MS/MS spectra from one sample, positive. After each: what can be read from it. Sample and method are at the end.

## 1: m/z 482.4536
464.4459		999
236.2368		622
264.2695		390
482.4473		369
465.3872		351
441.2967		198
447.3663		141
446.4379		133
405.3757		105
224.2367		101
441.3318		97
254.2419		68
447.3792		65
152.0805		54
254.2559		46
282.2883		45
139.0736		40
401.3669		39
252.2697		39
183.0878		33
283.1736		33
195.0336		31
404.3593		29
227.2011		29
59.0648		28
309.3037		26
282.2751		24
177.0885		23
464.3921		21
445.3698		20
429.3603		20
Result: Mass differences fit H2O to 464.4459. Ranked ion formulas (unconfirmed): C30H60NO3+, score 0.92. Top candidate: [M+H]+ of C30H59NO3. Under C30H60NO3+: main product ions: 464.4459 C30H58NO2+, 446.4379 C30H56NO+, 405.3757 C27H49O2+, 264.2695 C18H34N+, 236.2368 C16H30N+, 224.2367 C15H30N+. Retention 5.4 min.

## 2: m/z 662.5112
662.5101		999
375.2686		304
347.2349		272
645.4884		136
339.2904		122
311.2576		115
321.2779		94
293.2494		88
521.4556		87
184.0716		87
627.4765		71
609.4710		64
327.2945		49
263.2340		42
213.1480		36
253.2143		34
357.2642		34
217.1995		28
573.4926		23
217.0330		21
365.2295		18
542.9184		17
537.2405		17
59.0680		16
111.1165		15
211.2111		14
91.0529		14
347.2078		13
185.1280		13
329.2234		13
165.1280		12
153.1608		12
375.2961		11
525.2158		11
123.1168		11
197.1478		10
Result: Ion formula probably C36H73NO7P+. Retention 5.5 min.
Assigned peaks: 111.1165 C8H15+; 165.1280 C11H17O+; 213.1480 C12H21O3+; 293.2494 C19H33O2+; 311.2576 C19H35O3+; 321.2779 C21H37O2+; 327.2945 C23H37N+•; 329.2234 C18H34O3P+; 339.2904 C21H39O3+; 347.2349 C18H36O4P+; 375.2686 C20H40O4P+; 521.4556 C33H61O4+ loss of C3H12NO3P; 627.4765 C36H68O6P+ loss of H2O + NH3; 645.4884 C36H70O7P+ loss of NH3; 662.5101 C36H73NO7P+ precursor

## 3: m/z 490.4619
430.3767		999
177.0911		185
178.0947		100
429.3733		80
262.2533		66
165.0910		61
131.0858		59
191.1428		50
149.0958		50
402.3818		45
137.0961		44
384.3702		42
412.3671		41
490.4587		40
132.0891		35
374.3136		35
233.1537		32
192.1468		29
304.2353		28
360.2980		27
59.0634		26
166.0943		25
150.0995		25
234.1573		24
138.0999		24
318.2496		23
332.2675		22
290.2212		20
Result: Ion formula C32H60NO2+; adduct and structure open. Another ion of the same compound would help confirm this. Retention 5.6 min.

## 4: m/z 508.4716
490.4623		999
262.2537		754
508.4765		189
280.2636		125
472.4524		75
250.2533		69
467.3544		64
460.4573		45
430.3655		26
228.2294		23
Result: Tentatively the lipid Cer 32:2;O2 (C32H61NO3, [M+H]+). Retention 5.6 min.
Assigned peaks: 250.2533 C17H32N+; 262.2537 C18H32N+; 280.2636 C18H34NO+; 472.4524 C32H58NO+ loss of 2 H2O; 490.4623 C32H60NO2+ loss of H2O; 508.4765 C32H62NO3+ precursor

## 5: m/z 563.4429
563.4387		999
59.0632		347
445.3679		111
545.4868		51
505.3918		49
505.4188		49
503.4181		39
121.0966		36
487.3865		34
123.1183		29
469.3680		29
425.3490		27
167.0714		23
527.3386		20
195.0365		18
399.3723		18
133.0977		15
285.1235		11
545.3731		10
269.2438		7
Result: Small ions: 123.1183 C9H15+, 121.0966 C4H13N2O2+. Retention 5.6 min.

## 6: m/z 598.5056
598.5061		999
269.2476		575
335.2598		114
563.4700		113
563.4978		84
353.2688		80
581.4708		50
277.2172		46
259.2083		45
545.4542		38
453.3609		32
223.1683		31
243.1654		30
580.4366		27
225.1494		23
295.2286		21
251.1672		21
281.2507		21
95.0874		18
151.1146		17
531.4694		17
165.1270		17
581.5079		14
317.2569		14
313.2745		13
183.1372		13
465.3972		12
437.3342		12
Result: Ion C35H68NO6+, likely [M+NH4]+ of C35H64O6; structure open. Retention 5.6 min.
Assigned peaks: 223.1683 C14H23O2+; 269.2476 C17H33O2+; 277.2172 C18H29O2+; 353.2688 C21H37O4+; 453.3609 C27H49O5+ loss of C8H19NO; 545.4542 C35H61O4+ loss of 2 H2O + NH3; 563.4700 C35H63O5+ loss of H2O + NH3; 598.5061 C35H68NO6+ precursor

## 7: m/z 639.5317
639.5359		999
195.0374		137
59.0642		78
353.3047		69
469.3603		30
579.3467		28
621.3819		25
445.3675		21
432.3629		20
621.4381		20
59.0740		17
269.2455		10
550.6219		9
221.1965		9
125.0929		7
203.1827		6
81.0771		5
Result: Ion formula probably C37H71N2O6+. Another ion of the same compound would help confirm this. Retention 5.6 min.

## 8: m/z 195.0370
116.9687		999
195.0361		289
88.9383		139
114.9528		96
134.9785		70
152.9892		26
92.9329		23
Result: Reads as inorganic or metal-containing ion. Retention 5.6 min.

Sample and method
Organism or sample type: Homo sapiens
Study design: Lipidomics of subcutaneous white adipose tissue biopsies from patients carrying different hormone-sensitive lipase (HSL) variants. The design compares wild type, heterozygous and knockout HSL carriers.
This injection: method: QTOF positive mode; material: white subcutaneous adipose tissue
Project: Metabolomics Workbench ST000662 - GNPS - Lipidomics of hormone-sensitive lipase variants
